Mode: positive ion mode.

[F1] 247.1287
84.0445 = 57 C4H6NO+ (loss of C6H13NO4)
98.9841 = 3
118.0862 = 100 C5H12NO2+ from *NC(C(=O)O)C(C)C
130.0498 = 23 C5H8NO3+ from *C(=O)CCC(N)C(=O)O
156.1020 = 8 C8H14NO2+ (loss of C2H5NO3)
184.0969 = 55 C9H14NO3+ (loss of CH5NO2)
202.1062 = 3
229.0974 = 3
230.1024 = 28 C10H16NO5+ (loss of NH3)
247.1263 = 14 C10H19N2O5+ precursor
[M+H]+ of C10H18N2O5, probably gamma-glutamylvaline, CC(C)C(NC(=O)CCC(N)C(=O)O)C(=O)O. Observed at 31 s.
Chance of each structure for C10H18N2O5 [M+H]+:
- gamma-glutamylvaline, CC(C)C(NC(=O)CCC(N)C(=O)O)C(=O)O (72%)
- 2-amino-5-[[(1S)-1-carboxybutyl]amino]-5-oxopentanoic acid, CCCC(NC(=O)CCC(N)C(=O)O)C(=O)O (8%)
- other (20%)

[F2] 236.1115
117.0543 = 3
159.0652 = 100 C7H11O4+ (loss of C2H7NO2)
162.0765 = 2
174.1277 = 2
178.0855 = 2
190.0861 = 3
190.1226 = 3
200.1082 = 2
218.0809 = 2
218.1177 = 9
[M+NH4]+ of C9H14O6, probably triacetin, CC(=O)OCC(COC(C)=O)OC(C)=O. Observed at 49 s.
Chance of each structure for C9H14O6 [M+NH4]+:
- triacetin, CC(=O)OCC(COC(C)=O)OC(C)=O (82%)
- 1,1-diacetyloxypropan-2-yl acetate, CC(=O)OC(C)C(OC(C)=O)OC(C)=O (4%)
- other (14%)

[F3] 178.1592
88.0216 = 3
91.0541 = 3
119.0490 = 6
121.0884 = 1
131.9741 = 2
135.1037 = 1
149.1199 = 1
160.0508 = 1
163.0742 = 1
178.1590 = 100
Ion formula probably C12H20N+. Observed at 58 s.

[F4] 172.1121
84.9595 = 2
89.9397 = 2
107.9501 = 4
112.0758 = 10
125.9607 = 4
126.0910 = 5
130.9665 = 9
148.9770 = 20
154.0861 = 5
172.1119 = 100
Reads as inorganic or metal-containing ion. Observed at 60 s.

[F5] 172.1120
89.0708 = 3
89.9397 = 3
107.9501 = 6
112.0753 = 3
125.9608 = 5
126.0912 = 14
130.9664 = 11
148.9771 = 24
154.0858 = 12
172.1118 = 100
Reads as inorganic or metal-containing ion. Observed at 84 s.

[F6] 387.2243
86.0965 = 55 C5H12N+
88.0757 = 100 C4H10NO+
132.1018 = 42 C6H14NO2+
143.1181 = 23 C7H15N2O+
171.1129 = 22 C8H15N2O2+
189.1231 = 52 C8H17N2O3+ (loss of C9H14N2O3)
272.1599 = 19 C12H22N3O4+ (loss of C5H9NO2)
274.1395 = 18 C11H20N3O5+ (loss of C6H11NO)
290.1704 = 47 C12H24N3O5+ (loss of C5H7NO)
387.2234 = 49 C17H31N4O6+ precursor
Ion formula probably C17H31N4O6+. Observed at 86 s.
Chance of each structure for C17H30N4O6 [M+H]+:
- CCC(C)C(NC(=O)CNC(=O)C(NC(=O)C1CCCN1)C(C)O)C(=O)O (in silico) (6%)
- CC(C)CC(NC(=O)CNC(=O)C(NC(=O)C1CCCN1)C(C)O)C(=O)O (in silico) (5%)
- other (89%)

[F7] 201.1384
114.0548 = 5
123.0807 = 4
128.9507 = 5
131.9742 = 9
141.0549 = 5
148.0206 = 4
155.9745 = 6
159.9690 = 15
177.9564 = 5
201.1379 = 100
Ion formula probably C13H17N2+. This ion alone may not settle the call. Observed at 92 s.

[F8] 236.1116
117.0553 = 1
159.0653 = 100 C7H11O4+ (loss of C2H7NO2)
172.1126 = 2
190.0855 = 3
190.1227 = 6
218.0825 = 7
218.1172 = 25
218.1544 = 4
218.1908 = 2
[M+NH4]+ of C9H14O6, probably triacetin, CC(=O)OCC(COC(C)=O)OC(C)=O. Observed at 98 s.
Chance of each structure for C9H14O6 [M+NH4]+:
- triacetin, CC(=O)OCC(COC(C)=O)OC(C)=O (82%)
- 1,1-diacetyloxypropan-2-yl acetate, CC(=O)OC(C)C(OC(C)=O)OC(C)=O (4%)
- other (14%)

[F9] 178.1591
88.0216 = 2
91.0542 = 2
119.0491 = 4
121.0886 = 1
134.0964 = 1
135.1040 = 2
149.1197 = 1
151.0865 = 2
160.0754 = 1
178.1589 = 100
Ion formula probably C12H20N+. Observed at 100 s.

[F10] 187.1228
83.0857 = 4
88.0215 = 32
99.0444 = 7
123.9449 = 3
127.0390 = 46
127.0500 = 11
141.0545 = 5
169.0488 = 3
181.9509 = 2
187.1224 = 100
No confident match or formula. Observed at 103 s.

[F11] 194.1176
107.0491 = 4 C7H7O+ (loss of C4H9NO)
135.0440 = 48 C8H7O2+ (loss of C3H9N)
147.0253 = 1
148.0753 = 4 C9H10NO+ (loss of C2H6O)
148.1123 = 3 C10H14N+ (loss of CH2O2)
166.1225 = 5 C10H16NO+ (loss of CO)
176.0706 = 5
177.1016 = 1
194.1175 = 100 C11H16NO2+ precursor
Ion C11H16NO2+, likely [M+H]+ of C11H15NO2; structure open. Observed at 104 s.
Chance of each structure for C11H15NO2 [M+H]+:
- 2-phenyl-2-(propylamino)acetic acid, CCCNC(C(=O)O)c1ccccc1 (13%)
- 2-phenyl-2-(trimethylazaniumyl)acetate, C[N+](C)(C)C(C(=O)[O-])c1ccccc1 (7%)
- other (80%)

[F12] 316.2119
81.0703 = 5 C6H9+
84.0810 = 5 C5H10N+
102.0913 = 100 C5H12NO+
115.0393 = 4 C5H7O3+
123.1168 = 19 C9H15+ (loss of C7H15NO5)
128.1076 = 4
263.0924 = 4
281.1038 = 4
299.1136 = 1
316.2130 = 52 C16H30NO5+ precursor
Ion C16H30NO5+, likely [M+H]+ of C16H29NO5; structure open. Likely class: Fatty Acyls. Observed at 107 s.
Chance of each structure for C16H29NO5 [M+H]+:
- COC(=O)CCC(=O)OCCN1C(C)(C)CC(O)CC1(C)C (11%)
- CC1(C)CC(OC(=O)CCCC(=O)O)CC(C)(C)N1CCO (in silico) (3%)
- COC(=O)CCC(=O)OC1CC(C)(C)N(CCO)C(C)(C)C1 (in silico) (3%)
- other (83%)

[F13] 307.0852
120.0444 = 7 C7H6NO+ from *c1ccc(NC=O)cc1
123.0790 = 10 C6H9N3+•
124.0869 = 31 C6H10N3+ from *Nc1nc(C)cc(C)n1
136.0392 = 10 C7H6NO2+ (loss of C6H9N3OS)
148.0501 = 6 C7H6N3O+ (loss of C6H9NO2S)
184.0064 = 20 C7H6NO3S+ from *S(=O)(=O)c1ccc(NC=O)cc1
204.0438 = 40 C6H10N3O3S+ (loss of C7H5N)
241.1081 = 15 C13H13N4O+ (loss of H2O2S)
289.1550 = 6
307.0854 = 100 C13H15N4O3S+ precursor
[M+H]+ of C13H14N4O3S, probably Cc1cc(C)nc(NS(=O)(=O)c2ccc(NC=O)cc2)n1. Likely class: Benzene and substituted derivatives. Observed at 118 s.
Chance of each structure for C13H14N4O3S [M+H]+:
- Cc1cc(C)nc(NS(=O)(=O)c2ccc(NC=O)cc2)n1 (73%)
- other (27%)

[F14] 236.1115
119.0853 = 3
159.0653 = 100 C7H11O4+ (loss of C2H7NO2)
190.0850 = 3
190.1226 = 4
208.1327 = 3
218.0628 = 3
218.0816 = 8
218.1177 = 12
218.1535 = 2
[M+NH4]+ of C9H14O6, probably triacetin, CC(=O)OCC(COC(C)=O)OC(C)=O. Observed at 119 s.
Chance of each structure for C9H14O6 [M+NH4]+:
- triacetin, CC(=O)OCC(COC(C)=O)OC(C)=O (81%)
- 1,1-diacetyloxypropan-2-yl acetate, CC(=O)OC(C)C(OC(C)=O)OC(C)=O (4%)
- other (15%)

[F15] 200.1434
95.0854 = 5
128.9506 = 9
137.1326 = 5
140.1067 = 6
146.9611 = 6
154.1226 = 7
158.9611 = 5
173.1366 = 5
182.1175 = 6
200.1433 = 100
Small ions: 95.0854 C7H11+. Observed at 138 s.

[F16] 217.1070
83.0493 = 14 C5H7O+ (loss of C5H10O4)
89.0596 = 9 C4H9O2+ (loss of C6H8O3)
101.0598 = 14 C5H9O2+ (loss of C5H8O3)
111.0440 = 56 C6H7O2+ (loss of C4H10O3)
127.0753 = 5 C7H11O2+ (loss of C3H6O3)
129.0545 = 19 C6H9O3+ (loss of C4H8O2)
155.0702 = 100 C8H11O3+ (loss of C2H6O2)
173.0809 = 96 C8H13O4+ (loss of C2H4O)
199.0971 = 10 C10H15O4+ (loss of H2O)
217.1068 = 72 C10H17O5+ precursor
[M+H]+ of C10H16O5; best candidate, uncertain: Lactone G (AA-DEG), O=C1CCCCC(=O)OCCOCCO1. Observed at 139 s.
Chance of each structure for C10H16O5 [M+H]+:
- Lactone G (AA-DEG), O=C1CCCCC(=O)OCCOCCO1 (62%)
- other (38%)

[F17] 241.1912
109.0648 = 15 C7H9O+ (loss of C6H16N2O)
137.0959 = 46 C9H13O+ (loss of C4H12N2O)
149.0964 = 9 C10H13O+ (loss of C3H12N2O)
153.0911 = 8 C9H13O2+ (loss of C4H12N2)
154.1226 = 100 C9H16NO+ (loss of C4H9NO)
177.0911 = 10
181.0859 = 8
195.1018 = 10
196.1331 = 87 C11H18NO2+ (loss of C2H7N)
223.0977 = 16
Ion C13H25N2O2+, likely [M+H]+ of C13H24N2O2; structure open. Observed at 141 s.

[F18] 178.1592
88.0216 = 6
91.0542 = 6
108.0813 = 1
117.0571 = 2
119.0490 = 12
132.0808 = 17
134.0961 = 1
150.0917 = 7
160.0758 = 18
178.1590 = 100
Ion formula probably C12H20N+. The call may need more than this one scan. Observed at 144 s.

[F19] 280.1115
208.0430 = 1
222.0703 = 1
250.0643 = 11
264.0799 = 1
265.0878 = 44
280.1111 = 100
Tentative formulas, best first: C13H18N3O2S+ (score 0.61, explains 100%); C21H14N+ (score 0.39, explains 88%). The first would be C13H17N3O2S as [M+H]+. Observed at 144 s.

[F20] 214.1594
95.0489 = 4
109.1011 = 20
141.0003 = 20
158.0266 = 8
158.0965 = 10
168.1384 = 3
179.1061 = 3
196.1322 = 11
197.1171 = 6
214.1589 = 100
Ion formula probably C15H20N+. This ion alone may not settle the call. Observed at 147 s.

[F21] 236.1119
117.0546 = 2
159.0653 = 100 C7H11O4+ (loss of C2H7NO2)
162.0548 = 2
190.0858 = 3
190.1224 = 6
200.1057 = 1
218.0810 = 2
218.1180 = 7
218.1544 = 7
218.1910 = 5
[M+NH4]+ of C9H14O6, probably triacetin, CC(=O)OCC(COC(C)=O)OC(C)=O. Observed at 151 s.
Chance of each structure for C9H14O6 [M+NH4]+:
- triacetin, CC(=O)OCC(COC(C)=O)OC(C)=O (82%)
- 1,1-diacetyloxypropan-2-yl acetate, CC(=O)OC(C)C(OC(C)=O)OC(C)=O (4%)
- other (14%)

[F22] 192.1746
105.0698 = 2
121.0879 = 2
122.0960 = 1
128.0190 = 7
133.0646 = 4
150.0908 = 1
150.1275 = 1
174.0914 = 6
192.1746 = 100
Precursor loses C3H6 to 150.1275. Small ions: 150.1275 C10H16N+, 122.0960 C8H12N+, 105.0698 C8H9+. Observed at 151 s.

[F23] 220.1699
118.0651 = 1 C8H8N+ (loss of C6H14O)
162.0911 = 1 C10H12NO+ (loss of C4H10)
176.1433 = 11 C12H18N+ (loss of C2H4O)
202.1227 = 1
220.1698 = 100 C14H22NO+ precursor
Ion C14H22NO+, likely [M+H]+ of C14H21NO; structure open. Observed at 156 s.

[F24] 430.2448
81.0700 = 6 C6H9+
84.0808 = 6 C5H10N+ tetrahydropyridinium (piperidine type)
99.0440 = 7 C5H7O2+
102.0914 = 7 C5H12NO+
115.0388 = 9 C5H7O3+ from *C(=O)CCC(=O)OC
123.1166 = 22 C9H15+
159.0652 = 25 C7H11O4+ from *CCOC(=O)CCC(=O)OC
216.1231 = 100 C10H18NO4+
242.1390 = 5 C12H20NO4+ (loss of C9H16O4)
430.2439 = 32 C21H36NO8+ precursor
[M+H]+ of C21H35NO8, probably COC(=O)CCC(=O)OCCN1C(C)(C)CC(OC(=O)CCC(=O)OC)CC1(C)C. Observed at 156 s.
Chance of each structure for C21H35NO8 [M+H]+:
- COC(=O)CCC(=O)OCCN1C(C)(C)CC(OC(=O)CCC(=O)OC)CC1(C)C (78%)
- other (22%)

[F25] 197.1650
81.0700 = 20 C6H9+ (loss of C5H12N2O)
95.0855 = 10 C7H11+ (loss of C4H10N2O)
109.1012 = 1
137.0966 = 2
137.1324 = 100 C10H17+ (loss of CH4N2O)
154.1590 = 4
179.1068 = 2
180.1379 = 1
197.1647 = 76 C11H21N2O+ precursor
Ion C11H21N2O+, likely [M+H]+ of C11H20N2O; structure open. Observed at 158 s.
Chance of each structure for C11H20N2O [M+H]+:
- (1,7,7-trimethyl-2-bicyclo[2.2.1]heptanyl)urea, CC1(C)C2CCC1(C)C(NC(N)=O)C2 (17%)
- (1,3,3-trimethyl-2-bicyclo[2.2.1]heptanyl)urea, CC12CCC(C1)C(C)(C)C2NC(N)=O (16%)
- (5-isocyanato-1,3,3-trimethylcyclohexyl)methanamine, CC1(C)CC(N=C=O)CC(C)(CN)C1 (3%)
- other (64%)

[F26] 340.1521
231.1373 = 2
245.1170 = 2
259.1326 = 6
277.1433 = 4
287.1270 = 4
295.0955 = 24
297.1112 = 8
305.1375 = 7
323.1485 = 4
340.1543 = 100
Precursor loses C2H7N to 295.0955. Tentative formulas, best first: C13H27NO7P+ (score 0.24, explains 90%). Observed at 160 s.

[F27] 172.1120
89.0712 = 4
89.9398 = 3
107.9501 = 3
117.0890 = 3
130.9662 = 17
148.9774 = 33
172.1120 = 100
Reads as inorganic or metal-containing ion. Observed at 163 s.

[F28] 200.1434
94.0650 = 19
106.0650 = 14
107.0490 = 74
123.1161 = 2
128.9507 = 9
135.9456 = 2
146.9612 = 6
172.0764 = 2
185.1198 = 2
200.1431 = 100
Small ions: 106.0650 C7H8N+, 94.0650 C6H8N+. Observed at 163 s.

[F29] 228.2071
156.1383 = 100 C9H18NO+ (loss of C3H8N2)
183.1491 = 97 C10H19N2O+ (loss of C2H7N)
Ion formula probably C12H26N3O+. Observed at 171 s.

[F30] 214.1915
95.0489 = 2
102.9860 = 2
141.0004 = 17
154.1591 = 2
156.1383 = 100 C9H18NO+ (loss of C2H6N2)
158.0270 = 12
171.1042 = 12
183.1492 = 71 C10H19N2O+ (loss of CH5N)
185.1193 = 2
Ion formula probably C11H24N3O+. Observed at 172 s.

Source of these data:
Organisms in the study include: Pseudomonas, Bacillus, Melon
MS platform: Q Exactive
Treatment: uninoculated control
Material: soil
Dataset: bacterized plants
Keywords: Bacterized plants
